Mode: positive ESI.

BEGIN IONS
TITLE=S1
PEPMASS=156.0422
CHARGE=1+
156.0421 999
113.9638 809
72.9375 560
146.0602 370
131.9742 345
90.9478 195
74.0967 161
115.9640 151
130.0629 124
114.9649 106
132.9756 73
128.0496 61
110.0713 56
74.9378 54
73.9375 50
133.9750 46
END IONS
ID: Best ion formula, uncertain: C8H7NNaO+. Another ion of the same compound would help confirm this. Much of the strong signal is not assigned to this ion. RT = 1.2 min

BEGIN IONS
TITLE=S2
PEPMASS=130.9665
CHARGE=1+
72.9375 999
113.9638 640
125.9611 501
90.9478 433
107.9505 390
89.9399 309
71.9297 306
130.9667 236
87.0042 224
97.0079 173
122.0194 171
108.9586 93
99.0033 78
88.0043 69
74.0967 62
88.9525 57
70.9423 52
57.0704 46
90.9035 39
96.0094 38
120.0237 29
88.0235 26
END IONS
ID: Probably not a sample metabolite as such: iron adduct ion, FeC2H5NO2+. RT = 1.3 min

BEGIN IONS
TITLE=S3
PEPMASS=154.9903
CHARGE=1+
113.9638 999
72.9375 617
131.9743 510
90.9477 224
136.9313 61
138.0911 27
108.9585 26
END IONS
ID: Likely inorganic or metal-containing ion. RT = 1.3 min

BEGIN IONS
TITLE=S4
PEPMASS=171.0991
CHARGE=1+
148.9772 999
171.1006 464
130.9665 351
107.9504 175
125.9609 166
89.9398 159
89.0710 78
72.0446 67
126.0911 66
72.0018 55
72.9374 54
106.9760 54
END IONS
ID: Fragments with one fitting formula: 126.0911 C7H12NO+. RT = 1.5 min

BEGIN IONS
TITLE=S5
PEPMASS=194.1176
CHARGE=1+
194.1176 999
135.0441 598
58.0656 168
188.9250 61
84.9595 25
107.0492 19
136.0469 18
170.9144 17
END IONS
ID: Precursor loses C3H9N to 135.0441. Main product ions: 135.0441 C8H7O2+, 58.0656 C3H8N+. Tentatively (4-carboxyphenyl)methyl-trimethylazanium, C[N+](C)(C)Cc1ccc(C(=O)O)cc1 (C11H16NO2, [M]+). RT = 1.6 min.
Candidates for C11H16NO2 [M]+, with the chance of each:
  (4-carboxyphenyl)methyl-trimethylazanium, C[N+](C)(C)Cc1ccc(C(=O)O)cc1, p=0.57
  (3-carboxyphenyl)methyl-trimethylazanium, C[N+](C)(C)Cc1cccc(C(=O)O)c1, p=0.06
  other, p=0.37

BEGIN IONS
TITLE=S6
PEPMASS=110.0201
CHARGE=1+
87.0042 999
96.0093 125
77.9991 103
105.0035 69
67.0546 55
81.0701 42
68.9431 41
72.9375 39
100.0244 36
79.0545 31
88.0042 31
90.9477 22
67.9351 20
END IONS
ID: Probably not a sample metabolite as such: magnesium adduct ion, MgC2H4N3O+. This scan alone may not settle the call. RT = 1.6 min

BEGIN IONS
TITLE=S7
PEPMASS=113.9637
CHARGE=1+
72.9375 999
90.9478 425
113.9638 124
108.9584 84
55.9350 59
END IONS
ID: Likely inorganic or metal-containing ion. RT = 1.7 min

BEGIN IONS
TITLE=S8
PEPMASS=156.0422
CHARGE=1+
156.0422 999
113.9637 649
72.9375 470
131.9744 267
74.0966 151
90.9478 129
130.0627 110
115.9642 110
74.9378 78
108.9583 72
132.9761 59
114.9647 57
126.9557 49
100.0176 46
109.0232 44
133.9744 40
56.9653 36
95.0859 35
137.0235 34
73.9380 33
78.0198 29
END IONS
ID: Unassigned. RT = 1.7 min

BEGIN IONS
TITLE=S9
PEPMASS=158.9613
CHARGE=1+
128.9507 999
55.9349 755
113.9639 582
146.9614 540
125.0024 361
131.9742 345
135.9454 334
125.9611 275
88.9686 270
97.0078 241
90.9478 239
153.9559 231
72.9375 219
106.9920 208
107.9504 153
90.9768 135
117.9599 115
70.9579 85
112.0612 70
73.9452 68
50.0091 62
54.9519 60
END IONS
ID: Likely inorganic or metal-containing ion. RT = 1.8 min

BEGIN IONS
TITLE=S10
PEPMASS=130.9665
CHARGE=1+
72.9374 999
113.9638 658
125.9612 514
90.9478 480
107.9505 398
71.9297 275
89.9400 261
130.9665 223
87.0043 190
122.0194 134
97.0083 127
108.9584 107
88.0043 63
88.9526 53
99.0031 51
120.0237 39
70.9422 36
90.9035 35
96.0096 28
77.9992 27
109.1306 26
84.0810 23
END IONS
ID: Probably not a sample metabolite as such: iron adduct ion, FeC2H5NO2+. RT = 1.8 min

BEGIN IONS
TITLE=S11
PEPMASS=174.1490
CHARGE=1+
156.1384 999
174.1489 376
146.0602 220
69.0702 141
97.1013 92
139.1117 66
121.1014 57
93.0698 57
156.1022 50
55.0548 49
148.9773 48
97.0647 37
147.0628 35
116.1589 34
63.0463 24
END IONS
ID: Precursor loses H2O to 156.1384. Tentatively 9-aminononanoic acid, NCCCCCCCCC(=O)O (C9H19NO2, [M+H]+). RT = 1.8 min.
Candidates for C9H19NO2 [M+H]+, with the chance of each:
  9-aminononanoic acid, NCCCCCCCCC(=O)O, p=0.65
  other, p=0.35

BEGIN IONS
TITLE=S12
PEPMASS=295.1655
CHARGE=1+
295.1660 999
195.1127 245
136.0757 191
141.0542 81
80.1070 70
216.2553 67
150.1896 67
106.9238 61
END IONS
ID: Likely formula C15H22N2O4 ([M+H]+, ion C15H23N2O4+). RT = 1.9 min.
Candidates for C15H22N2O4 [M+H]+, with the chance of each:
  H-Tyr-Ile-OH, CCC(C)C(NC(=O)C(N)Cc1ccc(O)cc1)C(=O)O, p=0.12
  other, p=0.88

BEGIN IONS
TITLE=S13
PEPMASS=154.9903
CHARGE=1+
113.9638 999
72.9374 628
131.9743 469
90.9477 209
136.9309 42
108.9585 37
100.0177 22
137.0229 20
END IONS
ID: Likely inorganic or metal-containing ion. RT = 1.9 min

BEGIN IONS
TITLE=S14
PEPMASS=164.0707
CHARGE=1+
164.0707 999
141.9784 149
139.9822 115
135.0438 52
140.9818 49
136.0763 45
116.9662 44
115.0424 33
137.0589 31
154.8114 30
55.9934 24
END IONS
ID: Precursor loses HCN to 137.0589, CO to 136.0763. Composition C9H10NO2+; not identified further. This scan alone may not settle the call. RT = 1.9 min

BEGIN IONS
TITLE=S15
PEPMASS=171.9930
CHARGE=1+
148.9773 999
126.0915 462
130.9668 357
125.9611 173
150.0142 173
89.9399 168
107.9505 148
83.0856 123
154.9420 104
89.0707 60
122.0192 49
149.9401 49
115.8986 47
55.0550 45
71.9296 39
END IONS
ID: Likely inorganic or metal-containing ion. RT = 1.9 min

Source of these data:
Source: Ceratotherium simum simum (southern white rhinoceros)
MS platform: Q Exactive
Latitude and longitude as deposited: 32.88 N, 117.23 W
Setting: zoo
Health: healthy
Material: feces
Extract: methanol-water (1:1)
Method: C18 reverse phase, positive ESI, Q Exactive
Sex: female
Dataset: SD Zoo - Rhino fecal samples 2019
Repository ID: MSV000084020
